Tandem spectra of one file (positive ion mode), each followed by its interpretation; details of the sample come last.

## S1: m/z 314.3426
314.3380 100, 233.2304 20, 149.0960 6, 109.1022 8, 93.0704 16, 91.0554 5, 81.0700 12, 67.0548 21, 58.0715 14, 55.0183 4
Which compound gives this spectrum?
Low-mass fragments fit 109.1022 C8H13+, 93.0704 C7H9+, 91.0554 C7H7+, 81.0700 C6H9+, 67.0548 C5H7+, 55.0183 C3H3O+. Possible markers: 91.0554 (benzyl or tropylium). It comes off at 8.0 min.

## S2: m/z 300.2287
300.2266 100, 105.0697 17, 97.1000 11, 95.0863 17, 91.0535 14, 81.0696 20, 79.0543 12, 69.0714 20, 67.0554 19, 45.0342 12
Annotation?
Low-mass fragments fit 105.0697 C8H9+, 95.0863 C7H11+, 81.0696 C6H9+, 79.0543 C6H7+, 67.0554 C5H7+, 45.0342 C2H5O+. It comes off at 8.1 min.

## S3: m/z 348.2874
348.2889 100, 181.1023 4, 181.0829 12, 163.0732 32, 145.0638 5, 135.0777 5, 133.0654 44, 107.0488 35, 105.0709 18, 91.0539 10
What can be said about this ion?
Composition C20H39NNaO2+; not identified further. This ion alone may not settle the call. (p = 0.98). It comes off at 8.1 min.
Assigned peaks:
  348.2889 C20H39NNaO2+ (precursor)
  163.0732 C8H12NaO2+ (loss of C12H27N)
  135.0777 C7H12NaO+
  107.0488 C7H7O+
  105.0709 C8H9+
  91.0539 C7H7+

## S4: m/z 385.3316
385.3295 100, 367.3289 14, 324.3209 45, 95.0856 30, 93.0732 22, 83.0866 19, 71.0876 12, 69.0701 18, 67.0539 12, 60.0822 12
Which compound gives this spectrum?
Ion formula probably C23H45O4+. This scan alone may not settle the call. It comes off at 8.1 min.

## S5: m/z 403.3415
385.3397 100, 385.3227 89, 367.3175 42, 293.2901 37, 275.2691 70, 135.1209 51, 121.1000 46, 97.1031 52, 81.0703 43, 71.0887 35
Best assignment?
Ion formula probably C23H47O5+. This scan alone may not settle the call. Some main peaks are unassigned, so the spectrum may be mixed. It comes off at 8.1 min.

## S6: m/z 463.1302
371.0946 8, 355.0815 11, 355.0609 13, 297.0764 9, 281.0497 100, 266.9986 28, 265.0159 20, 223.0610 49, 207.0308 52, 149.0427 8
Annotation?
Likely siloxane background ion. (p = 0.95). It comes off at 8.1 min.

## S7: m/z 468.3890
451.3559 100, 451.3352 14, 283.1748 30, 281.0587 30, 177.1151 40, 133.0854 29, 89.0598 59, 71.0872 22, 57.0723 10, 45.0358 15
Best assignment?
Ion formula probably C24H54NO7+. It comes off at 8.1 min.

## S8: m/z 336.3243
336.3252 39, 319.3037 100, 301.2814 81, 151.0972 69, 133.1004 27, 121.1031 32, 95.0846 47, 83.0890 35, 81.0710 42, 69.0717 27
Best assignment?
Ion formula probably C22H42NO+. Some main peaks are unassigned, so the spectrum may be mixed. It comes off at 8.1 min.

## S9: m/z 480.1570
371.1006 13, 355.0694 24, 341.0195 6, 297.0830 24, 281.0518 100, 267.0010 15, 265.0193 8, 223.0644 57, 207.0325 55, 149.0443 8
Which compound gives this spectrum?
No confident match or formula. It comes off at 8.1 min.

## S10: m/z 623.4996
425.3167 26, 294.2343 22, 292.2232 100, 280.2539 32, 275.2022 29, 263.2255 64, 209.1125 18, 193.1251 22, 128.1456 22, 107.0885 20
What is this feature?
Not annotated. It comes off at 8.1 min.

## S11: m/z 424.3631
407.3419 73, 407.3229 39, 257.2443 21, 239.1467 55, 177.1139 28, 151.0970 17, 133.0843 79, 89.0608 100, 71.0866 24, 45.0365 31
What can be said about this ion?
Composition C22H50NO6+; not identified further. This scan alone may not settle the call. It comes off at 8.1 min.

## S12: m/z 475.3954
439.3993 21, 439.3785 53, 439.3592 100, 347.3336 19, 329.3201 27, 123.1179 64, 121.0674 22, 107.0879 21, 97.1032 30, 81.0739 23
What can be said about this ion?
Low-mass fragments fit 123.1179 C9H15+. It comes off at 8.1 min.

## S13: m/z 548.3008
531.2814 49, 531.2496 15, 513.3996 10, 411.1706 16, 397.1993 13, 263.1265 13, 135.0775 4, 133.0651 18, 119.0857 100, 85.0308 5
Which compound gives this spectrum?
Likely formula C33H38O6 ([M+NH4]+, ion C33H42NO6+). (p = 0.85). It comes off at 8.1 min.
Assigned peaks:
  411.1706 C23H25NO6+•
  397.1993 C24H29O5+ (loss of C9H13NO)
  263.1265 C15H19O4+
  133.0651 C9H9O+
  119.0857 C9H11+

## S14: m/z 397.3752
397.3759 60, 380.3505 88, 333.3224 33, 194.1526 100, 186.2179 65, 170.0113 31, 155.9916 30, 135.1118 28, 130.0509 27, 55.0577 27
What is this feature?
Neutral losses: NH3 to 380.3505. Low-mass fragments fit 135.1118 C5H15N2O2+, 130.0509 C5H8NO3+. It comes off at 8.1 min.

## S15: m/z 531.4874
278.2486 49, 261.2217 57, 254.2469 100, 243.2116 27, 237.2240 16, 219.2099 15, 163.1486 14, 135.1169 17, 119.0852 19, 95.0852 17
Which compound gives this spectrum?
Low-mass fragments fit 163.1486 C12H19+, 135.1169 C10H15+, 119.0852 C9H11+, 95.0852 C7H11+. Ranked ion formulas (unconfirmed): C34H63N2O2+ 0.37. It comes off at 8.1 min.

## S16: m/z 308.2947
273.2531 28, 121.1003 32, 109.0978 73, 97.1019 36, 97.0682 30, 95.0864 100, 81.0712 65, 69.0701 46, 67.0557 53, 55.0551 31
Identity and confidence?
Composition C20H38NO+; not identified further. This scan alone may not settle the call. It comes off at 8.1 min.

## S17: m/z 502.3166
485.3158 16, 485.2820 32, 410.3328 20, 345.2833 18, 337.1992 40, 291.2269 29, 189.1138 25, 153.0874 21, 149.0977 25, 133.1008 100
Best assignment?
Ion formula probably C29H44NO6+. (p = 0.60). It comes off at 8.1 min.
Assigned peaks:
  485.3158 C29H43NO5+•
  337.1992 C19H29O5+ (loss of C10H15NO)
  189.1138 C12H15NO+•
  133.1008 C10H13+

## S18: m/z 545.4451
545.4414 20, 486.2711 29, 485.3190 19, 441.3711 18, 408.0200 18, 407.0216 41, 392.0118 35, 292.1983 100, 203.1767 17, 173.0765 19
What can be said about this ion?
Ion formula probably C32H62KN2O2+. This ion alone may not settle the call. It comes off at 8.1 min.

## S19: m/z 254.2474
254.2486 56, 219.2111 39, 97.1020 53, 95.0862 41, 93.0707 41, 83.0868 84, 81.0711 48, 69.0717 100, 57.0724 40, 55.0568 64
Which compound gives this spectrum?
Composition C16H32NO+; not identified further. (p = 1.00). It comes off at 8.1 min.
Assigned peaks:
  254.2486 C16H32NO+ (precursor)
  219.2111 C16H27+ (loss of H2O + NH3)
  97.1020 C7H13+ (loss of C9H19NO)
  95.0862 C7H11+ (loss of C9H21NO)
  93.0707 C7H9+ (loss of C9H23NO)
  81.0711 C6H9+ (loss of C10H23NO)

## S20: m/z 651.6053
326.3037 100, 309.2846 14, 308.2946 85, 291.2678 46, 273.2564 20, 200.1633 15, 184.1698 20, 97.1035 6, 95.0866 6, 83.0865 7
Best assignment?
Ion formula probably C40H79N2O4+. (p = 0.84). It comes off at 8.2 min.
Assigned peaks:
  326.3037 C20H40NO2+
  308.2946 C20H38NO+
  291.2678 C20H35O+
  273.2564 C20H33+
  200.1633 C11H22NO2+
  184.1698 C11H22NO+
  95.0866 C7H11+
  83.0865 C6H11+

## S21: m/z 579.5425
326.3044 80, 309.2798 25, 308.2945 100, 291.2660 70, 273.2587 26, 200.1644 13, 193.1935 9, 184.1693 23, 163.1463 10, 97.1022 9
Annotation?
Low-mass fragments fit 97.1022 C7H13+. Ranked ion formulas (unconfirmed): C36H71N2O3+ 0.09. It comes off at 8.2 min.

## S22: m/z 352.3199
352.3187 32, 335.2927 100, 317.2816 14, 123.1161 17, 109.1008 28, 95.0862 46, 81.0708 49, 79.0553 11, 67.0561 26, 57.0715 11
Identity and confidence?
Tentatively the lipid FA 22:3 (C22H38O2, [M+NH4]+). (p = 0.51). It comes off at 8.2 min.
Assigned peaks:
  352.3187 C22H42NO2+ (precursor)
  335.2927 C22H39O2+ (loss of NH3)
  123.1161 C9H15+
  109.1008 C8H13+
  95.0862 C7H11+
  81.0708 C6H9+
  79.0553 C6H7+

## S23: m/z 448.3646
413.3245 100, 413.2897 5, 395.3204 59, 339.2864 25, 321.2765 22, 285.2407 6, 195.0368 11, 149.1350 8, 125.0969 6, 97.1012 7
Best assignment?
Ion formula probably C24H50NO6+. This scan alone may not settle the call. It comes off at 8.2 min.

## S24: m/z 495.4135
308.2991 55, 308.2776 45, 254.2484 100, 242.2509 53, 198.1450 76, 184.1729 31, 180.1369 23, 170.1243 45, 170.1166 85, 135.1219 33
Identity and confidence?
No confident match or formula. It comes off at 8.2 min.

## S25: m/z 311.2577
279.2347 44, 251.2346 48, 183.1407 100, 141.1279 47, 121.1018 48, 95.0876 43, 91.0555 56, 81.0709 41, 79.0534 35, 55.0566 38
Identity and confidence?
Composition C19H35O3+; not identified further. It comes off at 8.2 min.

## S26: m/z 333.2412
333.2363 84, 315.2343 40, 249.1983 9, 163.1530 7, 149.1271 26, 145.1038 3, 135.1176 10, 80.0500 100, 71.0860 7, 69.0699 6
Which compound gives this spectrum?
Low-mass fragments fit 135.1176 C10H15+, 80.0500 C5H6N+, 71.0860 C5H11+, 69.0699 C5H9+. It comes off at 8.2 min.

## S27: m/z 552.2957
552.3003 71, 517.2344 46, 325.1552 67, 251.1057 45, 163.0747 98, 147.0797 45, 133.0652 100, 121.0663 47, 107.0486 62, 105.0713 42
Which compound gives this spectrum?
Ion formula probably C32H42NO7+. This scan alone may not settle the call. (p = 0.79). It comes off at 8.2 min.
Assigned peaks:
  552.3003 C32H42NO7+ (precursor)
  251.1057 C17H15O2+
  163.0747 C10H11O2+
  147.0797 C10H11O+
  133.0652 C9H9O+
  107.0486 C7H7O+

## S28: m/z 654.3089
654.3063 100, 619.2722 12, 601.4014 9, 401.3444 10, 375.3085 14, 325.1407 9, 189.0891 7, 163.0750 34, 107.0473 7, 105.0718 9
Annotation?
Neutral losses: H2O + NH3 to 619.2722. Ranked ion formulas (unconfirmed): C30H49NNaO13+ 0.09. It comes off at 8.2 min.

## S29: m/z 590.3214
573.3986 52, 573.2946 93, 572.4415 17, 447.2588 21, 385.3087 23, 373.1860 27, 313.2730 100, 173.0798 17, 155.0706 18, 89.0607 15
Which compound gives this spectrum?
Ion formula probably C30H50NNaO7P+. The call may need more than this one scan. (p = 0.57). It comes off at 8.2 min.
Assigned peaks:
  573.2946 C30H47NaO7P+ (loss of NH3)
  313.2730 C19H37O3+
  173.0798 C6H14NaO4+
  155.0706 C8H11O3+

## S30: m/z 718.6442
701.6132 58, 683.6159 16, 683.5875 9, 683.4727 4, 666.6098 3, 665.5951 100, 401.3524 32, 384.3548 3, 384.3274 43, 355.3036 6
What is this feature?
Ion formula probably C44H84N3O4+. This ion alone may not settle the call. (p = 0.71). It comes off at 8.2 min.
Assigned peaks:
  665.5951 C44H77N2O2+ (loss of 2 H2O + NH3)
  401.3524 C26H45N2O+
  384.3274 C26H42NO+

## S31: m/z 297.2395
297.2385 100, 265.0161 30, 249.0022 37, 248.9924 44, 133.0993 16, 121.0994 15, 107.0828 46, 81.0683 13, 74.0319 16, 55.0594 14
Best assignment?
Ion formula probably C16H34NaO3+. This ion alone may not settle the call. It comes off at 8.2 min.

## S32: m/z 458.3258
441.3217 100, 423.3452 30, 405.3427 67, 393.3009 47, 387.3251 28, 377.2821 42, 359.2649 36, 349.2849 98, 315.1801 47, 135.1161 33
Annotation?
Ion formula probably C28H44NO4+. This scan alone may not settle the call. It comes off at 8.2 min.

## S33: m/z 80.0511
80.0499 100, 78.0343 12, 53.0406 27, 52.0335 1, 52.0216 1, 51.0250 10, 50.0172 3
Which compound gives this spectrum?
Composition C5H6N+; not identified further. It comes off at 8.2 min.

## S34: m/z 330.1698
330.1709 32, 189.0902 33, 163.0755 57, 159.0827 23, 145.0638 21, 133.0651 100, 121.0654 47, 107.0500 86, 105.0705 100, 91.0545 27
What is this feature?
Tentatively c1cc(OCC2CO2)ccc1Cc1ccc(OCC2CO2)cc1 or a related isomer (C19H20O4, [M+NH4]+). (p = 0.55). It comes off at 8.2 min.
Assigned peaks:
  330.1709 C19H24NO4+ (precursor)
  189.0902 C12H13O2+ (loss of C7H11NO2)
  163.0755 C10H11O2+ (loss of C9H13NO2)
  133.0651 C9H9O+ (loss of C10H15NO3)
  121.0654 C8H9O+
  107.0500 C7H7O+
  105.0705 C8H9+
  91.0545 C7H7+
Ranked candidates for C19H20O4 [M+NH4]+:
  c1cc(OCC2CO2)ccc1Cc1ccc(OCC2CO2)cc1 (0.30)
  c1ccc(OCC2CO2)c(Cc2ccccc2OCC2CO2)c1 (0.12)
  c1ccc(OCC2CO2)c(Cc2ccc(OCC3CO3)cc2)c1 (0.07)
  not listed (0.51)

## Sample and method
Source given for the study: unidentified soil organisms
Acquired on: TripleTOF 5600
Sample metadata: material: soil; method: positive mode, TripleTOF 5600
Study: Nitrogen deposition soil samples
Keywords: untargeted soil metabolomics
